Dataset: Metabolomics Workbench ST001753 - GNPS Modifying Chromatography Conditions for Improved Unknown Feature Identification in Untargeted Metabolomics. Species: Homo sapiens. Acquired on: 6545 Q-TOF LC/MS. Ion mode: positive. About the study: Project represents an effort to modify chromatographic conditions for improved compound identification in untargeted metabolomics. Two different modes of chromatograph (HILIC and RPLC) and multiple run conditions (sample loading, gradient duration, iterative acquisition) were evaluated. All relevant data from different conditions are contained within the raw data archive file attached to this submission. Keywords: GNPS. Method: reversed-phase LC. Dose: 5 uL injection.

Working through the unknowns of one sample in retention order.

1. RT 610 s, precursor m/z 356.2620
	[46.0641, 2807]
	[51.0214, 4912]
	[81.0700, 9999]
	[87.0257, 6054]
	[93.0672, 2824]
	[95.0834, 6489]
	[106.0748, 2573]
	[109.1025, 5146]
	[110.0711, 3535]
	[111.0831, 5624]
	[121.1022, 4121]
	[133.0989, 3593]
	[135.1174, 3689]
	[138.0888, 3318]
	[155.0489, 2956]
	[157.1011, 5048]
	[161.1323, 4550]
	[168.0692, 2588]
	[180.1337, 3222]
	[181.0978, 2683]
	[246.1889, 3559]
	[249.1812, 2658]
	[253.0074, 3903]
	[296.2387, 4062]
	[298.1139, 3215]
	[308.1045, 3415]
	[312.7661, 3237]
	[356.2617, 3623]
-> Small ions: 110.0711 C5H8N3+, 81.0700 C6H9+.

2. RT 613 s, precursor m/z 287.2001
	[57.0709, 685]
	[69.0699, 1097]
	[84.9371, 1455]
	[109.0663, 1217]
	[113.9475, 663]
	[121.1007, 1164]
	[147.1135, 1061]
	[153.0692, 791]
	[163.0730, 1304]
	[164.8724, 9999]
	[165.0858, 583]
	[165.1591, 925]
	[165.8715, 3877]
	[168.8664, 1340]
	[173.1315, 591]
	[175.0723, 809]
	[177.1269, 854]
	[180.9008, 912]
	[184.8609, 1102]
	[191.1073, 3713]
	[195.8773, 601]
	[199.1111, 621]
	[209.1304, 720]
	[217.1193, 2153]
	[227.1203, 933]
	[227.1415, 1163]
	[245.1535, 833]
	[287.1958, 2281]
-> Tentative composition C19H27O2+. Much of the strong signal is not assigned to this ion.

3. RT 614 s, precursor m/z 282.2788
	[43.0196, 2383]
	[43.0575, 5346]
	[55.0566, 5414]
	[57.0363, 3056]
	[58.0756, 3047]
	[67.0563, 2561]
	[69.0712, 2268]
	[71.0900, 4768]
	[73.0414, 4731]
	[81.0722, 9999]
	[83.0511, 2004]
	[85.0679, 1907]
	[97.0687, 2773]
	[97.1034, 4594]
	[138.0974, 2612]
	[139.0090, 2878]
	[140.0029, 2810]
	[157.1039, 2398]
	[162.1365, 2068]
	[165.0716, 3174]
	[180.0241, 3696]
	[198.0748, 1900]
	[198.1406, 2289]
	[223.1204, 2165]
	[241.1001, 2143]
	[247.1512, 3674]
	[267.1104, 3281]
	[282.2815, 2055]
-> Tentative composition C18H36NO+. Much of the strong signal is not assigned to this ion.

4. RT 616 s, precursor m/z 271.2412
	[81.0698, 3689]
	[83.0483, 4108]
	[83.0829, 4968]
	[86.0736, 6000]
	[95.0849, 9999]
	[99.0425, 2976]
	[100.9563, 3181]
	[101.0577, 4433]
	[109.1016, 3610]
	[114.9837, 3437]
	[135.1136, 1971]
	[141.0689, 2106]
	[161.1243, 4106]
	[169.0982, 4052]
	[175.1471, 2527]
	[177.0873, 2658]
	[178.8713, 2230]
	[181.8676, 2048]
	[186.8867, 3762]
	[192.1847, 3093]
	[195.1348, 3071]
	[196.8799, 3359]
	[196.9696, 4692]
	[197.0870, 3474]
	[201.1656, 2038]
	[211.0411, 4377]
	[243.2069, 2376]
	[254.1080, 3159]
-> Tentative composition C20H31+. Much of the strong signal is not assigned to this ion.

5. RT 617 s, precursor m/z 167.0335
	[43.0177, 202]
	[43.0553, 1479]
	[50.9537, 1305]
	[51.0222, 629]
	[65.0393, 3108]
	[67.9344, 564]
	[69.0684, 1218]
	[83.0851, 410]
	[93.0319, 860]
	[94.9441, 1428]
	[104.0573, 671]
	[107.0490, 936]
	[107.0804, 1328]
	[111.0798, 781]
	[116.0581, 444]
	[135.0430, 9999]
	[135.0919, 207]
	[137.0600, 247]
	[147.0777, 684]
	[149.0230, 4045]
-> Ion C8H7O4+, likely [M+H]+ of C8H6O4; structure open.

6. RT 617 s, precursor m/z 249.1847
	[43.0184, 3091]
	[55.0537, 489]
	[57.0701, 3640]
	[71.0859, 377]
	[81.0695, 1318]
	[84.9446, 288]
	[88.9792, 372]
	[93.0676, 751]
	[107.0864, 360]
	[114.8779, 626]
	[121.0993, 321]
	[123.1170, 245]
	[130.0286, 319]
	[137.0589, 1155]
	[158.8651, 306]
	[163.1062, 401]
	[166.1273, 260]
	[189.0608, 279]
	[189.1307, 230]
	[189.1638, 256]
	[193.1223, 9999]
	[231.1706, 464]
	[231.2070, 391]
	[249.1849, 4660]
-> Likely 3',5'-Bis(tert-butyl)-4'-hydroxyacetophenone, CC(=O)c1cc(C(C)(C)C)c(O)c(C(C)(C)C)c1 (C16H24O2, [M+H]+).
Peaks:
m/z 249.1849 C16H25O2+ precursor
m/z 193.1223 C12H17O2+ from *c1cc(C(C)=O)cc(C(C)(C)C)c1O
m/z 137.0589 C8H9O2+ (C8H16 lost)
m/z 81.0695 C6H9+ (C10H16O2 lost)
m/z 57.0701 C4H9+ from *C(C)(C)C
m/z 55.0537 C4H7+ (C12H18O2 lost)
m/z 43.0184 C2H3O+
Candidates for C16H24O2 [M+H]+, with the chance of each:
3',5'-Bis(tert-butyl)-4'-hydroxyacetophenone, CC(=O)c1cc(C(C)(C)C)c(O)c(C(C)(C)C)c1, p=77%
1-(2,3-ditert-butyl-4-hydroxyphenyl)ethanone, CC(=O)c1ccc(O)c(C(C)(C)C)c1C(C)(C)C, p=3%
other, p=20%

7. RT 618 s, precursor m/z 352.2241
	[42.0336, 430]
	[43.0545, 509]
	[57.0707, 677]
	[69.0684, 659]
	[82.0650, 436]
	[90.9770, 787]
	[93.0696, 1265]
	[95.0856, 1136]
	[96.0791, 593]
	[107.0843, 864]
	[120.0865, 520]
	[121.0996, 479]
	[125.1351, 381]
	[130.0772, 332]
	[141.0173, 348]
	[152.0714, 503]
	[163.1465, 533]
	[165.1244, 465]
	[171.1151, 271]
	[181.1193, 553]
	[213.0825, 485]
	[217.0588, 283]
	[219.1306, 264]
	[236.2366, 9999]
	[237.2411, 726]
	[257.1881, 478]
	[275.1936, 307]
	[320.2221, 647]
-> Tentative composition C16H35NO5P+.

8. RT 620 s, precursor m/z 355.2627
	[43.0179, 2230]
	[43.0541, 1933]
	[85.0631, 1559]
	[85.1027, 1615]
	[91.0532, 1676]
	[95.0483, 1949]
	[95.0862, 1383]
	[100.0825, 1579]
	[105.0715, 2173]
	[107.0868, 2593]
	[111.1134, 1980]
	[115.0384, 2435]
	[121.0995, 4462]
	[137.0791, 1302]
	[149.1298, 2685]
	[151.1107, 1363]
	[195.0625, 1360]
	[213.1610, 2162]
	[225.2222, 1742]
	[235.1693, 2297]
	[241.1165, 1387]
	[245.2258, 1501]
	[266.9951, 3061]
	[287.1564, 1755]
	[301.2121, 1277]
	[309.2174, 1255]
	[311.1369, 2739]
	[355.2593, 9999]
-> Small ions: 115.0384 C5H7O3+, 91.0532 C7H7+, 43.0541 C3H7+, 43.0179 C2H3O+.
